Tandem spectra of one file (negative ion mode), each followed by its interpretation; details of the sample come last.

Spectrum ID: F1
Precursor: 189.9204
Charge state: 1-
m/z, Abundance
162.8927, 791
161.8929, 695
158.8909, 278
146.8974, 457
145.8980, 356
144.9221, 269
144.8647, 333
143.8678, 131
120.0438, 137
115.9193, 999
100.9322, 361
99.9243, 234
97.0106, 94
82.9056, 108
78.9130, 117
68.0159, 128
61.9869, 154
Reads as inorganic or metal-containing ion. (p = 0.80). Observed at 1929 s. Collision energy 21.5.

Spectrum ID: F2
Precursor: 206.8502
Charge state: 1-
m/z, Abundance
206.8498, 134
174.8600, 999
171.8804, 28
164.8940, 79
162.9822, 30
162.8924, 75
Reads as inorganic or metal-containing ion. (p = 0.80). Observed at 1932 s. Collision energy 21.5.

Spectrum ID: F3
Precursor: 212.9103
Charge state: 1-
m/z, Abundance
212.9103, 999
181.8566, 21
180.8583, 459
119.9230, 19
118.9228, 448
Reads as inorganic or metal-containing ion. (p = 0.80). Observed at 1932 s. Collision energy 21.5.

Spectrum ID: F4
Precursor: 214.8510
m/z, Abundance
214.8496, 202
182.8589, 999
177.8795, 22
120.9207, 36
Reads as inorganic or metal-containing ion. A better scan would help confirm this. (p = 0.78) The spectrum may be mixed. Observed at 1929 s. Collision energy 21.5.

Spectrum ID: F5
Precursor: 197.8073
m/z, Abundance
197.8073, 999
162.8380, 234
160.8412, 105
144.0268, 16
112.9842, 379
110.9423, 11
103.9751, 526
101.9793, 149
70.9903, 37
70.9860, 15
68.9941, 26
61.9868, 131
Reads as inorganic or metal-containing ion. (p = 0.80) The spectrum may be mixed. Observed at 1931 s. Collision energy 21.5.

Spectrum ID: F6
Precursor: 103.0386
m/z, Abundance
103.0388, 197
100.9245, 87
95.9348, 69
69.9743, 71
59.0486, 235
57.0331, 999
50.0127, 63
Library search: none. No confident formula. Neutral losses: CO2 to 59.0486, CH2O2 to 57.0331. Observed at 1931 s. Collision energy 21.5.

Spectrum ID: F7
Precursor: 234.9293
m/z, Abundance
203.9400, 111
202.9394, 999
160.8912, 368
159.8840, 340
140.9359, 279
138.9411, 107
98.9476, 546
Reads as inorganic or metal-containing ion. (p = 0.80). Observed at 1931 s. Collision energy 21.5.

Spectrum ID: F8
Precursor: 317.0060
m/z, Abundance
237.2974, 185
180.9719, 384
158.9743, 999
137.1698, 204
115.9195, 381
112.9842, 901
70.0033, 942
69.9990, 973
Reads as inorganic or metal-containing ion. (p = 0.80). Observed at 1930 s. Collision energy 21.5.

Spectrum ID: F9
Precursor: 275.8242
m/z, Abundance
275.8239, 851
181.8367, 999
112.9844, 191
Reads as inorganic or metal-containing ion. A better scan would help confirm this. (p = 0.78). Observed at 1933 s. Collision energy 21.5.

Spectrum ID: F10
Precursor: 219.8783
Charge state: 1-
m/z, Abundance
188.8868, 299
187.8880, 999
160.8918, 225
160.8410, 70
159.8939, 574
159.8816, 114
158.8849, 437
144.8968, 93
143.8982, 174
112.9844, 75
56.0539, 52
Reads as inorganic or metal-containing ion. (p = 0.80). Observed at 1934 s. Collision energy 21.5.

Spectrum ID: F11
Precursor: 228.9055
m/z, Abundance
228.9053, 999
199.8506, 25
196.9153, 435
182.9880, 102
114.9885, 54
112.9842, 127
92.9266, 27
Reads as inorganic or metal-containing ion. (p = 0.80). Observed at 1929 s. Collision energy 21.5.

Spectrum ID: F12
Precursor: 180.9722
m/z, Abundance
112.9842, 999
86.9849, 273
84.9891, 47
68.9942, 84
Reads as inorganic or metal-containing ion. (p = 0.80). Observed at 1933 s. Collision energy 21.5.

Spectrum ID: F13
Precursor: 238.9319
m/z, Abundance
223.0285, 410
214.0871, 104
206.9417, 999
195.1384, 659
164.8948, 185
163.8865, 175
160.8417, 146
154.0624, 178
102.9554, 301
Reads as inorganic or metal-containing ion. (p = 0.80). Observed at 1930 s. Collision energy 21.5.

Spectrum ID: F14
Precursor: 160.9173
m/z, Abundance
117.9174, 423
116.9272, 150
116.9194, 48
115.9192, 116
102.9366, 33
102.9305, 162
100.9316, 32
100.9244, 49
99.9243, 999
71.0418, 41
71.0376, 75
Reads as inorganic or metal-containing ion. (p = 0.80) The spectrum may be mixed. Observed at 1929 s. Collision energy 21.5.

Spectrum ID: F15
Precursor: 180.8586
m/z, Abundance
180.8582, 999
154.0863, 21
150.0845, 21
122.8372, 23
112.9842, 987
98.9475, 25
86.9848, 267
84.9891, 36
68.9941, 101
Reads as inorganic or metal-containing ion. (p = 0.80) The spectrum may be mixed. Observed at 1931 s. Collision energy 21.5.

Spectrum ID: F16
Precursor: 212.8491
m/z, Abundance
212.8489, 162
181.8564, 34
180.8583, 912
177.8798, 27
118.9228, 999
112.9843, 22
Reads as inorganic or metal-containing ion. (p = 0.80) The spectrum may be mixed. Observed at 1932 s. Collision energy 21.5.

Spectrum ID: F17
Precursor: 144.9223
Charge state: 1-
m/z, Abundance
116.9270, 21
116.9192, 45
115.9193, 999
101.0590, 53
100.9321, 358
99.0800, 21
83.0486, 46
Reads as inorganic or metal-containing ion. (p = 0.80). Observed at 1932 s. Collision energy 21.5.

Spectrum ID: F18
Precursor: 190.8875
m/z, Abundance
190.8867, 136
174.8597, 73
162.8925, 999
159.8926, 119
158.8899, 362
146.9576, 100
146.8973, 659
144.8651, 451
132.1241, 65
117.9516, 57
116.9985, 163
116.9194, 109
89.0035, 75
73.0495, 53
Reads as inorganic or metal-containing ion. (p = 0.80) The spectrum may be mixed. Observed at 1933 s. Collision energy 21.5.

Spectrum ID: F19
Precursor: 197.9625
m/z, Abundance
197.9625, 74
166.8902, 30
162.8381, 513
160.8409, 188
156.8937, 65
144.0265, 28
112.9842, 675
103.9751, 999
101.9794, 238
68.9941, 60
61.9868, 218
Reads as inorganic or metal-containing ion. (p = 0.80). Observed at 1932 s. Collision energy 21.5.

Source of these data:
Species: Solanum lycopersicum
Acquired on: Thermo Q Exactive Plus Orbitrap
Material: roots
Method: C30 reversed phase, negative mode
Treatment: control (no waterlogging)
Strain: Moneymaker
Extract: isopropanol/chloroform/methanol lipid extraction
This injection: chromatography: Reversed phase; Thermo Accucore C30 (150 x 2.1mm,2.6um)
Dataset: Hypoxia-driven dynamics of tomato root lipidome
